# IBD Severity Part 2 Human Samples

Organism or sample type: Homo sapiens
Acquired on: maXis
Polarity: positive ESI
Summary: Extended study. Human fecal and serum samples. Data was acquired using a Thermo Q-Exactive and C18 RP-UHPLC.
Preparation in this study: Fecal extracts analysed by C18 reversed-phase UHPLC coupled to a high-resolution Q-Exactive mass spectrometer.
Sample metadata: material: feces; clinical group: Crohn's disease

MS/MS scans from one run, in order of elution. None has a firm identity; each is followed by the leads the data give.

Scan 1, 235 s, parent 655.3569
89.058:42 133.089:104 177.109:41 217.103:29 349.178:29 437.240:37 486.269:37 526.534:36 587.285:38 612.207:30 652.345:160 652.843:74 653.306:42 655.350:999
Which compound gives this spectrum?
Precursor loses C5H8 to 587.285. Small ions: 89.058 C4H9O2+. Often a marker: 89.058 (polyethylene glycol unit); isomers are possible.

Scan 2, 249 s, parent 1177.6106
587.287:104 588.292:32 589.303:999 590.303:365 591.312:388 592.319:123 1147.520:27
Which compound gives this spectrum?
The ion is C66H81N8O12+. Another ion of the same compound would help confirm this. Much of the strong signal is not assigned to this ion.

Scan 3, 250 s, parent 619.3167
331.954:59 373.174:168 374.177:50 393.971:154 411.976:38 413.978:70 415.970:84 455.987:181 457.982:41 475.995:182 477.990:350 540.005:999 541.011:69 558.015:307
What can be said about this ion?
The ion is C34H43N4O7+. This scan alone may not settle the call. Much of the strong signal is not assigned to this ion.

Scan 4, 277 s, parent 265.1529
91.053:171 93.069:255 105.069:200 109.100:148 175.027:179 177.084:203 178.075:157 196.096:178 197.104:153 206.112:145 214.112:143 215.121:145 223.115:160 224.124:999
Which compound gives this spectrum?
Small ions: 109.100 C8H13+, 105.069 C8H9+, 93.069 C7H9+.

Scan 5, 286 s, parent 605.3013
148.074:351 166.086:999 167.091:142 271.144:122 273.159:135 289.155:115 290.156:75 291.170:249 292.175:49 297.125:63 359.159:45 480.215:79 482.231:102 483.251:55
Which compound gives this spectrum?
Ion C33H41N4O7+, likely [M+H]+ of C33H40N4O7; structure open. Likely class: Tetrapyrroles and derivatives. Estimated probability 0.85.
Peak assignments: 148.074 C9H10NO+; 166.086 C9H12NO2+; 271.144 C16H19N2O2+; 273.159 C16H21N2O2+; 291.170 C16H23N2O3+; 297.125 C22H17O+; 359.159 C19H23N2O5+; 480.215 C31H30NO4+; 482.231 C31H32NO4+

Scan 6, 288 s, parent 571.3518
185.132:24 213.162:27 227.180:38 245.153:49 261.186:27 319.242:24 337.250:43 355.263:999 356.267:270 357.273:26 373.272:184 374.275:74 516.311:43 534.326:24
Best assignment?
The ion is C30H51O10+. Much of the strong signal is not assigned to this ion.

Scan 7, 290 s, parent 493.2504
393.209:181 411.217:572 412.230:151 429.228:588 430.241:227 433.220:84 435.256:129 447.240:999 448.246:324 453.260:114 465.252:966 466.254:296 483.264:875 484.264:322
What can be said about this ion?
Precursor loses CO to 465.252, CH2O2 to 447.240, CH2O2 + H2O to 429.228.

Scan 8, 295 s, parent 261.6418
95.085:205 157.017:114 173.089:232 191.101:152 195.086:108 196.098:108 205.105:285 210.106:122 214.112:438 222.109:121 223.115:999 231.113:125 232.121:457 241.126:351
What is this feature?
Unknown.

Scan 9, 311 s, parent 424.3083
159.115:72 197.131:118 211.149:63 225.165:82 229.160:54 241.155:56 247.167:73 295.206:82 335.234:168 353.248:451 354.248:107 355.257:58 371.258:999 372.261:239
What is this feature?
Likely 3-Dehydrocholic acid, CC(CCC(=O)O)C1CCC2C3C(O)CC4CC(=O)CCC4(C)C3CC(O)C12C or a close isomer (C24H38O5, [M+NH4]+). Estimated probability 0.84.
Chance of each structure for C24H38O5 [M+NH4]+: 3-Dehydrocholic acid, CC(CCC(=O)O)C1CCC2C3C(O)CC4CC(=O)CCC4(C)C3CC(O)C12C: 0.37; none of these: 0.63
Peak assignments: 159.115 C12H15+; 197.131 C15H17+; 247.167 C16H23O2+; 335.234 C24H31O+ (loss of H11NO4); 371.258 C24H35O3+ (loss of 2 H2O + NH3)

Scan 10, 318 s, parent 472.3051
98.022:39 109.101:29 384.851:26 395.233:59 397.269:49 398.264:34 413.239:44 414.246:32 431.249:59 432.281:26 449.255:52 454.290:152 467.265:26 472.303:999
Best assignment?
Ion C26H43NNaO5+, likely [M+Na]+ of C26H43NO5; structure open. Estimated probability 0.81.
Chance of each structure for C26H43NO5 [M+Na]+: glycodeoxycholic acid, CC(CCC(=O)NCC(=O)O)C1CCC2C3CCC4CC(O)CCC4(C)C3CC(O)C12C: 0.14; Glycohyodeoxycholic acid, CC(CCC(=O)NCC(=O)O)C1CCC2C3CC(O)C4CC(O)CCC4(C)C3CCC12C: 0.05; none of these: 0.81
Peak assignments: 98.022 C2H5NNaO2+; 109.101 C8H13+; 397.269 C24H38NaO3+ (loss of C2H5NO2); 432.281 C24H41NaO5+•; 454.290 C26H41NNaO4+ (loss of H2O); 472.303 precursor

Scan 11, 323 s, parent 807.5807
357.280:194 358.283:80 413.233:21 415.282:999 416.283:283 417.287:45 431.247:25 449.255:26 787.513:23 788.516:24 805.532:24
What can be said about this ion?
The ion is C48H80NaO8+. This scan alone may not settle the call. Estimated probability 0.95.

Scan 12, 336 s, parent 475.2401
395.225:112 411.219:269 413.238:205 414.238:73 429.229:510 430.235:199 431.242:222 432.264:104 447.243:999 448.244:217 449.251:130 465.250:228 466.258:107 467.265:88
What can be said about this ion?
Precursor loses CO2 to 431.242, CH2O2 to 429.229, CH2O2 + H2O to 411.219.

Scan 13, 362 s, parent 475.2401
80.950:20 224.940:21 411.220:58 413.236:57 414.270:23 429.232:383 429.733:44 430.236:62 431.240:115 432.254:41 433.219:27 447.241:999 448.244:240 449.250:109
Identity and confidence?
Formula candidates: C19H39O13+, score 0.37. Precursor loses CO to 447.241.

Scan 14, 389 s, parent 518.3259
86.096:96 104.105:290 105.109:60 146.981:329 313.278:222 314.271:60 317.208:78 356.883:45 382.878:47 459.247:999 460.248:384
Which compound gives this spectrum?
Tentatively the lipid LPC 16:0 (C24H50NO7P, [M+Na]+). Estimated probability 0.59.
Peak assignments: 86.096 C5H12N+; 104.105 C5H14NO+; 146.981 C2H5NaO4P+; 459.247 C21H41NaO7P+ (loss of C3H9N)

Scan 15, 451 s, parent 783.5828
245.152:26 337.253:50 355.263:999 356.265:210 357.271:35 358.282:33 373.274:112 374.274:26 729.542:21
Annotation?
[M+H]+ of C48H78O8; a weak lead is CC(CCC(=O)O)C1CCC2C3C(O)CC4CC(OC(=O)CCC(C)C5CCC6C7C(O)CC8CC(O)CCC8(C)C7CC(O)C56C)CCC4(C)C3CCC12C or something close to it. Estimated probability 0.51.
Chance of each structure for C48H78O8 [M+H]+: CC(CCC(=O)O)C1CCC2C3C(O)CC4CC(OC(=O)CCC(C)C5CCC6C7C(O)CC8CC(O)CCC8(C)C7CC(O)C56C)CCC4(C)C3CCC12C: 0.25; CC(CCC(=O)OC1CCC2(C)C(C1)CC(O)C1C2CC(O)C2(C)C(C(C)CCC(=O)O)CCC12)C1CCC2C3CCC4CC(O)CCC4(C)C3CC(O)C12C: 0.12; CC(CCC(=O)OC1CCC2(C)C(C1)CC(O)C1C2CC(O)C2(C)C(C(C)CCC(=O)O)CCC12)C1CCC2C3C(O)CC4CC(O)CCC4(C)C3CCC12C: 0.07; none of these: 0.56
Peak assignments: 355.263 C24H35O2+

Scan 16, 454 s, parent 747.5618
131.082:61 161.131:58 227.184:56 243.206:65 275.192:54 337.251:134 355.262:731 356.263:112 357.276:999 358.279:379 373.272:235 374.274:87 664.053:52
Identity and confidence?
[M+H-2H2O]+ of C48H78O8; a weak lead is CC(CCC(=O)O)C1CCC2C3C(O)CC4CC(OC(=O)CCC(C)C5CCC6C7C(O)CC8CC(O)CCC8(C)C7CC(O)C56C)CCC4(C)C3CCC12C or something close to it. Estimated probability 0.51.
Peak assignments: 161.131 C12H17+; 337.251 C24H33O+; 355.262 C24H35O2+; 357.276 C24H37O2+; 373.272 C24H37O3+

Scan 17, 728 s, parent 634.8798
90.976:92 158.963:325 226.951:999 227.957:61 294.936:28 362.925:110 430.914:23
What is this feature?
Likely inorganic or metal-containing ion. Estimated probability 0.80.
